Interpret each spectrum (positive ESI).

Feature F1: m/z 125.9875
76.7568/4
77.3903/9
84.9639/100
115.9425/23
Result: Likely inorganic or metal-containing ion. Estimated probability 0.80. Eluted at 186 s.

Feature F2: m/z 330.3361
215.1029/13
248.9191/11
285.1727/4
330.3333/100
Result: Best ion formula, uncertain: C20H44NO2+. Eluted at 343 s.

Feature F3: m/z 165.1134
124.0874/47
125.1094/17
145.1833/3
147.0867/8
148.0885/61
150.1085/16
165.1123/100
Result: Best ion formula, uncertain: C8H13N4+. Eluted at 492 s.

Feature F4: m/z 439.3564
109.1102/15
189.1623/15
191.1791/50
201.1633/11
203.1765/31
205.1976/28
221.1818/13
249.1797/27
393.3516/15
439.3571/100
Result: Composition C30H47O2+; not identified further. Eluted at 427 s.

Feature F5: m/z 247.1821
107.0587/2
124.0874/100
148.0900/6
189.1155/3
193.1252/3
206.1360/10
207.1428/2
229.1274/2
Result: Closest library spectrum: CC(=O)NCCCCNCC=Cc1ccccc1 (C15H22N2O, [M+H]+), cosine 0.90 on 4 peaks; too weak to name it. Candidate ion formulas, none certain: C13H28O2P+ (score 0.23, explains 43%). Eluted at 539 s.

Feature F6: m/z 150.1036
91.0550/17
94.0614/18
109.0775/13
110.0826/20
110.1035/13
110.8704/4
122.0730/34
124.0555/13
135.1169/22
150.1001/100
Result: Losses from the precursor: C2H4 to 122.0730. By mass alone: 91.0550 C7H7+. Eluted at 584 s.

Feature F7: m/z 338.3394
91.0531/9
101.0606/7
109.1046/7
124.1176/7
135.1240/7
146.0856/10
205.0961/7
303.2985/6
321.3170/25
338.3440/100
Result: Composition C22H44NO+; not identified further. This scan alone may not settle the call. Eluted at 503 s.

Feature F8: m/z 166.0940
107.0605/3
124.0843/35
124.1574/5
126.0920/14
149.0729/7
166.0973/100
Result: Losses from the precursor: C2H2O to 124.0843. Eluted at 362 s.

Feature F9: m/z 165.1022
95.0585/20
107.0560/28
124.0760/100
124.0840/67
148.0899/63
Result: Best ion formula, uncertain: C9H13N2O+. Eluted at 595 s.

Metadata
Sample origin: Rosmarinus officinalis
Mass spectrometer: Maxis II qTOF
Study design: 3D molecular cartography of a rosemary plant, mapping metabolite distribution across plant zones and organs (leaf, stem, flower). Samples were taken from numbered zones of one plant, with solvent blanks included.
Sample: material: leaf; method: Maxis II qTOF; setting: plant zone 3
Dataset: Rosmarinus officinalis - Rosemary plant - 3D molecular cartography
